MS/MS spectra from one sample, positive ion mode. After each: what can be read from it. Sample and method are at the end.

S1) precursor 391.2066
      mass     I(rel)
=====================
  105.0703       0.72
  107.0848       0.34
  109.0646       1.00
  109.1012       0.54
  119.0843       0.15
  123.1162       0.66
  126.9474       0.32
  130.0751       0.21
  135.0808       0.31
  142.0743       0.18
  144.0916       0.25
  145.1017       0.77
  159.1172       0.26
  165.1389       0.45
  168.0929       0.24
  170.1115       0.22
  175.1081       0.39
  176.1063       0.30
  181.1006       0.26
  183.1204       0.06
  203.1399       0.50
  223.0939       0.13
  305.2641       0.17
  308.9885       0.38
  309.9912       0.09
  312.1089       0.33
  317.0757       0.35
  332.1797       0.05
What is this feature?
Low-mass fragments fit 165.1389 C10H17N2+, 159.1172 C12H15+, 145.1017 C11H13+, 135.0808 C9H11O+, 123.1162 C9H15+, 109.1012 C8H13+, 105.0703 C8H9+. Candidate ion formulas, none certain: C17H31N2O8+ (78% of fragment height). Retention time: 582 s.

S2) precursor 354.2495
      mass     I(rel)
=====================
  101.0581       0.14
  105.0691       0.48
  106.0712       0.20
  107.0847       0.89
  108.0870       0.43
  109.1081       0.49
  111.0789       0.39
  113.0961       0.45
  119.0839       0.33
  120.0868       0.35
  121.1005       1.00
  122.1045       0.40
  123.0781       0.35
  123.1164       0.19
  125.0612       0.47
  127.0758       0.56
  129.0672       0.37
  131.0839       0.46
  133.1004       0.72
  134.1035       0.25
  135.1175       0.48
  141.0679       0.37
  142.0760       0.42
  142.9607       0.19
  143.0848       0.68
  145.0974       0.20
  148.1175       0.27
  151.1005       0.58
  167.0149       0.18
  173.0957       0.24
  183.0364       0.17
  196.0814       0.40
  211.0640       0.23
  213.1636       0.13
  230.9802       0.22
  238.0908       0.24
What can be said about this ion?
Low-mass fragments fit 143.0848 C11H11+, 135.1175 C10H15+, 127.0758 C7H11O2+, 123.1164 C9H15+. Candidate ion formulas, none certain: C16H36NO7+ (63% of fragment height). Retention time: 577 s.

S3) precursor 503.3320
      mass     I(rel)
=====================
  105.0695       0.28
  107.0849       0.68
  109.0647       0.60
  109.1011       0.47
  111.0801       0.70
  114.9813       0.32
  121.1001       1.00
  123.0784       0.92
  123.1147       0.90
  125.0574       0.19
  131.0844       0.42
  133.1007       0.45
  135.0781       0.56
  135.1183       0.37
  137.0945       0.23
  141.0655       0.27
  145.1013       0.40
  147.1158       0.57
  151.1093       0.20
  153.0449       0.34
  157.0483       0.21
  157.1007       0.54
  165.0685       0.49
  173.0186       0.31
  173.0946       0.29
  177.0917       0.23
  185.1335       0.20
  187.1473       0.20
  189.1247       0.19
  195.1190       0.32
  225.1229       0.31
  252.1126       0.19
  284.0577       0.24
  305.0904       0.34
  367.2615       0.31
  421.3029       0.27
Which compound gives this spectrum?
Low-mass fragments fit 157.1007 C12H13+, 145.1013 C11H13+, 133.1007 C10H13+, 109.1011 C8H13+, 105.0695 C8H9+. Retention time: 568 s.

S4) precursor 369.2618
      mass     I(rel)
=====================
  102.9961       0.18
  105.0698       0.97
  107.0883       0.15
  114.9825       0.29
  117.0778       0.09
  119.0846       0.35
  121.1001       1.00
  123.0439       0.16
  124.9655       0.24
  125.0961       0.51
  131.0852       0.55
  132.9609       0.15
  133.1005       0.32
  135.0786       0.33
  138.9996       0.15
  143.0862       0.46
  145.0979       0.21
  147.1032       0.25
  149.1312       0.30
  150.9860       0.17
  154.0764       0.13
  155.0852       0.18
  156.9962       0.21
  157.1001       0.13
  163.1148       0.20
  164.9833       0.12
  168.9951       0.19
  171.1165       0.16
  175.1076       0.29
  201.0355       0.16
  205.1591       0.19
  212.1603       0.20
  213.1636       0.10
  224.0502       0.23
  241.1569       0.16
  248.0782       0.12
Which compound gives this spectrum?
Best ion formula, uncertain: C21H37O5+. Retention time: 568 s.
Peak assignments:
- 205.1591 C14H21O+
- 171.1165 C13H15+
- 157.1001 C12H13+
- 155.0852 C12H11+
- 149.1312 C11H17+
- 143.0862 C11H11+
- 135.0786 C9H11O+
- 133.1005 C10H13+
- 131.0852 C10H11+
- 125.0961 C8H13O+
- 123.0439 C7H7O2+
- 121.1001 C9H13+
- 119.0846 C9H11+
- 105.0698 C8H9+

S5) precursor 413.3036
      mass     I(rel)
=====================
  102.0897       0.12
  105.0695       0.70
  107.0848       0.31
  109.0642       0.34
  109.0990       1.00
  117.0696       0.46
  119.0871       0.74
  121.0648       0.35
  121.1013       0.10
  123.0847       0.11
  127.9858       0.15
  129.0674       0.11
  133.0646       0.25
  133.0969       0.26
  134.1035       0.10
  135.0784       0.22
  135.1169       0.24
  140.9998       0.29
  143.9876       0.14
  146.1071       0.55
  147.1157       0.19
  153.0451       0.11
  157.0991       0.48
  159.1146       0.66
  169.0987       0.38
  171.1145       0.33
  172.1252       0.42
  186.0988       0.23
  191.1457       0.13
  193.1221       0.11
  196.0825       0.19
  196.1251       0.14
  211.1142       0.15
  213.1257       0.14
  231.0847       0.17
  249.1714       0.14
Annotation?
Low-mass fragments fit 135.1169 C10H15+, 121.1013 C9H13+, 117.0696 C9H9+, 105.0695 C8H9+. Retention time: 572 s.

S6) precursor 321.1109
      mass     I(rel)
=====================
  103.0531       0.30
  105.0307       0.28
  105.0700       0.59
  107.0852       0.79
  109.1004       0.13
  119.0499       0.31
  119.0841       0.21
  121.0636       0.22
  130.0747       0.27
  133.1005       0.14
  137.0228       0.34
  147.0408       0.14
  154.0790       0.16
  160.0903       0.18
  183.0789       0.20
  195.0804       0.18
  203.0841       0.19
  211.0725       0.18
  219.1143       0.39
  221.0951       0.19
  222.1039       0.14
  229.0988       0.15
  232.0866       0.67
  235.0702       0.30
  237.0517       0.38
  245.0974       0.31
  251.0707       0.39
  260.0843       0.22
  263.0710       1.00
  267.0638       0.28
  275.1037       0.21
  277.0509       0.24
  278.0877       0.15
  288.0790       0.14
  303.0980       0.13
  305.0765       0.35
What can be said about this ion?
Best ion formula, uncertain: C20H17O4+. Retention time: 570 s.
Peak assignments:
- 303.0980 C20H15O3+ loss of H2O
- 277.0509 C17H9O4+ loss of C3H8
- 275.1037 C19H15O2+ loss of CH2O2
- 267.0638 C16H11O4+ loss of C4H6
- 263.0710 C17H11O3+ loss of C3H6O
- 251.0707 C16H11O3+ loss of C4H6O
- 245.0974 C18H13O+ loss of C2H4O3
- 237.0517 C15H9O3+ loss of C5H8O
- 229.0988 C18H13+ loss of C2H4O4
- 221.0951 C16H13O+
- 219.1143 C17H15+
- 203.0841 C16H11+
- 195.0804 C14H11O+
- 183.0789 C13H11O+
- 137.0228 C7H5O3+
- 121.0636 C8H9O+
- 119.0841 C9H11+
- 119.0499 C8H7O+
- 107.0852 C8H11+
- 105.0700 C8H9+
- 103.0531 C8H7+

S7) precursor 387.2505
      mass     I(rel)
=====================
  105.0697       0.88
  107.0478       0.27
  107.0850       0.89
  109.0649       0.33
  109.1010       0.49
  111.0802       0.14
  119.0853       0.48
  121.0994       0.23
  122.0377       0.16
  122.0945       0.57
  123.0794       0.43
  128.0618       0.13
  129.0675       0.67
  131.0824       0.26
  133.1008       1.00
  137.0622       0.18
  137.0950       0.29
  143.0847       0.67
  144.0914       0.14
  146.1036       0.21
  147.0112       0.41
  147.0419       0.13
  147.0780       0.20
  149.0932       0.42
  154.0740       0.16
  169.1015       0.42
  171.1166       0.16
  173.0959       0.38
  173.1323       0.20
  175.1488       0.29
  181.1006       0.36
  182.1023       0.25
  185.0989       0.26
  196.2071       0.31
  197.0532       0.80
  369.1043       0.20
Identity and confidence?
Low-mass fragments fit 173.1323 C13H17+, 171.1166 C13H15+, 169.1015 C13H13+, 133.1008 C10H13+, 119.0853 C9H11+, 109.1010 C8H13+, 107.0850 C8H11+, 105.0697 C8H9+. Candidate ion formulas, none certain: C22H36NaO4+ (80% of fragment height). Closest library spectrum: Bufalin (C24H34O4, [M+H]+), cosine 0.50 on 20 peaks; too weak to name it. Retention time: 567 s.

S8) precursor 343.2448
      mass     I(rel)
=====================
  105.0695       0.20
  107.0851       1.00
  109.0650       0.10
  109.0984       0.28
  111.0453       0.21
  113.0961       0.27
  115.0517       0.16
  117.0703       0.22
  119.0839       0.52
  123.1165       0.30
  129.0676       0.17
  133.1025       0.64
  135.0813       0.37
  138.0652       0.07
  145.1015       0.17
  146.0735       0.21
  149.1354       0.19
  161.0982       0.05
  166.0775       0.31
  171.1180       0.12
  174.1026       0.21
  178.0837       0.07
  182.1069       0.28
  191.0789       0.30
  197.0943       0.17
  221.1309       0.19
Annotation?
Low-mass fragments fit 145.1015 C11H13+, 123.1165 C9H15+, 117.0703 C9H9+, 107.0851 C8H11+, 105.0695 C8H9+. Retention time: 583 s.

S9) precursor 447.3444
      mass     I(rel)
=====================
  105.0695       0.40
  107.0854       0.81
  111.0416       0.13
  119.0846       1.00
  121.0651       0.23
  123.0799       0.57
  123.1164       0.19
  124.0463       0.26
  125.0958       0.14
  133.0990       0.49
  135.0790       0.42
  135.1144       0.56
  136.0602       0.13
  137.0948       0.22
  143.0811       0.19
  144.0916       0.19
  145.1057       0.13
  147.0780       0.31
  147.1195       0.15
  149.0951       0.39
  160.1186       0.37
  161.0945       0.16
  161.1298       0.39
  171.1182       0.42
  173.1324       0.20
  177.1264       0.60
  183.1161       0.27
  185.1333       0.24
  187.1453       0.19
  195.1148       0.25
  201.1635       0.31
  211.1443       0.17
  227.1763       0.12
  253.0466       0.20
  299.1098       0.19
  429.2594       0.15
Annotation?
C26H48NaO4+; most likely C26H48O4 as [M+Na]+. No structure assigned. Another ion of the same compound would help confirm this. Retention time: 581 s.
Peak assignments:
- 201.1635 C15H21+
- 185.1333 C14H17+
- 183.1161 C14H15+
- 177.1264 C12H17O+
- 173.1324 C13H17+
- 149.0951 C10H13O+
- 147.0780 C8H12NaO+
- 137.0948 C9H13O+
- 125.0958 C8H13O+
- 123.1164 C9H15+
- 123.0799 C8H11O+
- 121.0651 C8H9O+
- 119.0846 C9H11+
- 111.0416 C4H8NaO2+
- 107.0854 C8H11+
- 105.0695 C8H9+

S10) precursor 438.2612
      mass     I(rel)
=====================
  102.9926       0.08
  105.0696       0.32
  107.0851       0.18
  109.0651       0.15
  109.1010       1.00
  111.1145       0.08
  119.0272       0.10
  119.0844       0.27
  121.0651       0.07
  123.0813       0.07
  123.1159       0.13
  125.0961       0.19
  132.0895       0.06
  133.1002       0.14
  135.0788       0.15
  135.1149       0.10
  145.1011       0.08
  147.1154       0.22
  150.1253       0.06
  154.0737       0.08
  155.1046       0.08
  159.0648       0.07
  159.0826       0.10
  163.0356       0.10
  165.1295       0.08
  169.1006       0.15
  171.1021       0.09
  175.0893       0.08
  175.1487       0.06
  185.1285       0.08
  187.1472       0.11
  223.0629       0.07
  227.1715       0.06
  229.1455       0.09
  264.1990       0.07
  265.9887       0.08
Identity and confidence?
Low-mass fragments fit 169.1006 C13H13+, 145.1011 C11H13+, 123.0813 C8H11O+, 109.1010 C8H13+, 107.0851 C8H11+, 105.0696 C8H9+. Retention time: 569 s.

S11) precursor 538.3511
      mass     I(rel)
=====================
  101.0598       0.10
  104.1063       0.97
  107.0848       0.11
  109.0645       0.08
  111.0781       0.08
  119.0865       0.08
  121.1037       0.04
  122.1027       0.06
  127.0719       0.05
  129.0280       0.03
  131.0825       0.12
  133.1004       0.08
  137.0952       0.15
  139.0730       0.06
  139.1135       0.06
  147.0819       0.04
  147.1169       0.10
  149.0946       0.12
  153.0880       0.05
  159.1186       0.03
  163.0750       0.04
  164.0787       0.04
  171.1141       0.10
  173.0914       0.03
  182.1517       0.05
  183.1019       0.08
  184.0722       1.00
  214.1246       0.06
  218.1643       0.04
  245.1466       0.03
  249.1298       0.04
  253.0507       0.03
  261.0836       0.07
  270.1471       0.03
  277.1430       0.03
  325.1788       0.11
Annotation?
Probably LPC 18:1;O, C26H52NO8P, as [M+H]+. Retention time: 566 s.
Peak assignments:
- 325.1788 C14H30O6P+
- 184.0722 C5H15NO4P+
- 183.1019 C10H15O3+
- 182.1517 C11H20NO+
- 149.0946 C10H13O+
- 147.1169 C11H15+
- 137.0952 C9H13O+
- 133.1004 C10H13+
- 119.0865 C9H11+
- 109.0645 C7H9O+
- 107.0848 C8H11+
- 104.1063 C5H14NO+
- 101.0598 C5H9O2+

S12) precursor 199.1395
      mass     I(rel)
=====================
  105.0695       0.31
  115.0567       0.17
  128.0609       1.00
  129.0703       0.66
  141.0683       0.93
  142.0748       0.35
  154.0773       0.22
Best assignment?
No confident match or formula. Retention time: 565 s.

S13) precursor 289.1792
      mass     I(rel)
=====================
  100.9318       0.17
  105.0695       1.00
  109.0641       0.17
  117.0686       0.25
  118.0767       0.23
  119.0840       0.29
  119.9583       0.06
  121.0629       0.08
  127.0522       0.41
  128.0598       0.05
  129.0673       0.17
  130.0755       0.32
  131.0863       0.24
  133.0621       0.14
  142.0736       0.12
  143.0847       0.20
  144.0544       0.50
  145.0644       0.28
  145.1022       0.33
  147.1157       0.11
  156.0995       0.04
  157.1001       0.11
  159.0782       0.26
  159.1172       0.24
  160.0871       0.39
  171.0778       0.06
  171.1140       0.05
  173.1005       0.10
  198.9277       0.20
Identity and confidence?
C18H25O3+; most likely C18H24O3 as [M+H]+. No structure assigned. Retention time: 582 s.
Peak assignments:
- 159.1172 C12H15+
- 157.1001 C12H13+
- 147.1157 C11H15+
- 145.0644 C10H9O+
- 143.0847 C11H11+
- 131.0863 C10H11+
- 121.0629 C8H9O+
- 119.0840 C9H11+
- 117.0686 C9H9+
- 109.0641 C7H9O+
- 105.0695 C8H9+

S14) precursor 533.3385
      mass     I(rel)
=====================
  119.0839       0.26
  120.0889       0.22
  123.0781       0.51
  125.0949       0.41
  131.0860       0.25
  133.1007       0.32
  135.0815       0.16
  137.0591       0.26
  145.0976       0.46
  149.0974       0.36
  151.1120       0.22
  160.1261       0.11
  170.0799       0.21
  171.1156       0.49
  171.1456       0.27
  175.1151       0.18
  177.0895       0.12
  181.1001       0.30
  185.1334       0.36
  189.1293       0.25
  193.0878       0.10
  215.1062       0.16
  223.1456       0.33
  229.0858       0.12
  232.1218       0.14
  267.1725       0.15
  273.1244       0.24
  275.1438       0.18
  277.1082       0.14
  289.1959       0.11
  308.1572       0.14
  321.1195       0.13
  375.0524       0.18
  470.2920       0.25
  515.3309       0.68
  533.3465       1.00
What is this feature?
Low-mass fragments fit 133.1007 C10H13+, 131.0860 C10H11+. Retention time: 580 s.

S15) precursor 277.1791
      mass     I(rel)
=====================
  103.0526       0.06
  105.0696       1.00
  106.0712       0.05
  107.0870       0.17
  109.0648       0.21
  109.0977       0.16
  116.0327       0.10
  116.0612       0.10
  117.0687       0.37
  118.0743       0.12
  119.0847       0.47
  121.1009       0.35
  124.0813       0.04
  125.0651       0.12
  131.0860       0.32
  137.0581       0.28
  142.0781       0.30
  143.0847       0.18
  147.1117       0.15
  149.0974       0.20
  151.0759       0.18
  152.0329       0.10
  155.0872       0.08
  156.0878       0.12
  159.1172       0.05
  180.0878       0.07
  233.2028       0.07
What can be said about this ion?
C17H25O3+; most likely C17H24O3 as [M+H]+. No structure assigned. Retention time: 582 s.
Ranked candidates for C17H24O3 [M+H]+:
- 13-Keto-8(14)-Podocarpen-18-oic acid, CC1(C(=O)O)CCCC2(C)C3CCC(=O)C=C3CCC12: 0.20
- something else: 0.80
Peak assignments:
- 159.1172 C12H15+
- 151.0759 C9H11O2+
- 143.0847 C11H11+
- 137.0581 C8H9O2+
- 131.0860 C10H11+
- 121.1009 C9H13+
- 119.0847 C9H11+
- 117.0687 C9H9+
- 109.0648 C7H9O+
- 105.0696 C8H9+
- 103.0526 C8H7+

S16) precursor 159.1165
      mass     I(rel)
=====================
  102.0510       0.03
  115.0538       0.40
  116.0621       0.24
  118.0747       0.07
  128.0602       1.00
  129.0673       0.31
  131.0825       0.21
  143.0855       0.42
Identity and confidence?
The ion is C12H15+. Much of the strong signal is not assigned to this ion. Retention time: 565 s.

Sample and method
Organism: Oldenlandia diffusa
Instrument: 6545 Q-TOF LC/MS
Preparation in this study: 50% ethanol extract; LC-Q-TOF (Agilent 6545), positive ion mode, data-dependent acquisition.
Extract: 50% ethanol
Material: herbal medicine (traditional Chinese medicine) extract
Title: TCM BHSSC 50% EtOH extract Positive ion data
Keywords: TCM, 50% EtOH extract
